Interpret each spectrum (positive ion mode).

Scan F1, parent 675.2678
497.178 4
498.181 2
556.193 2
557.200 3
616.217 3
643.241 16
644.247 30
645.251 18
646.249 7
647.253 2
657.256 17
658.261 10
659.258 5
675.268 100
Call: Losses from the precursor: H2O to 657.256, CH4O to 643.241. Retention 2.9 min.

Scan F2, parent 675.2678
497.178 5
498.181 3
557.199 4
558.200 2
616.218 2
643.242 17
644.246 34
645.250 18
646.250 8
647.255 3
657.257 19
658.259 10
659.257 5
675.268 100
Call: Losses from the precursor: H2O to 657.257, CH4O to 643.242. Retention 3.0 min.

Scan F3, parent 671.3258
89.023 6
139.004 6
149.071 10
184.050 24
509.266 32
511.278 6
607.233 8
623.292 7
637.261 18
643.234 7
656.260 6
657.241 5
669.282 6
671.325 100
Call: Fragments with one fitting formula: 89.023 C3H5O3+. Retention 3.1 min.

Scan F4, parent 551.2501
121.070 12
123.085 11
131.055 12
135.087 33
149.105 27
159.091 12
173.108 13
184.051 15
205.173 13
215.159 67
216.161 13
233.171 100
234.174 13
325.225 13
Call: Fragments with one fitting formula: 173.108 C11H13N2+, 159.091 C10H11N2+. Retention 3.2 min.

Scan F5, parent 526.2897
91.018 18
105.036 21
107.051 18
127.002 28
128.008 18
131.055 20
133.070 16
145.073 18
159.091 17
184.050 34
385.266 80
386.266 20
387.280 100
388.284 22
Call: Fragments with one fitting formula: 159.091 C10H11N2+. Commonly read as 159.091 (tryptophan immonium), though other structures fit. Retention 3.3 min.

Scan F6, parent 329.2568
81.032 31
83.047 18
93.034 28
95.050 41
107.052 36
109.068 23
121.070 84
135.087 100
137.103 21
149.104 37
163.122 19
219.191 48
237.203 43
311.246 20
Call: Losses from the precursor: H2O to 311.246. Fragments with one fitting formula: 163.122 C10H15N2+, 93.034 C6H5O+. Retention 3.4 min.

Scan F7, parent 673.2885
109.068 5
184.050 100
185.053 5
253.117 5
404.189 13
405.193 4
492.208 6 C34H26N3O+
549.212 11 C31H33O9+
581.239 13 C33H33N4O6+
582.242 6
613.265 12 C34H37N4O7+
614.272 5
641.262 35 C35H37N4O8+
642.266 12
Call: Ion C36H41N4O9+, likely [M+H]+ of C36H40N4O9; structure open. Retention 3.6 min.

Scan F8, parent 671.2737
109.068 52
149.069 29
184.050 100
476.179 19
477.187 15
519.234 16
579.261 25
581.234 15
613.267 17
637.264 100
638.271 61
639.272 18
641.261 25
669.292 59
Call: Losses from the precursor: CH2O to 641.261. Retention 3.6 min.

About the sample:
Source: Pseudo-nitzschia multistriata
MS platform: impact HD
Study design: and exo-metabolomes of different Pseudo-nitzschia multistriata diatom strains were profiled by LC-MS/MS. Cell pellets (endometabolome) and culture medium extracts (exometabolome) from many strains were analysed, together with medium blanks and QC runs.
Material: cells (endometabolome)
Title: Pseudo-nitzschia multistriata
MassIVE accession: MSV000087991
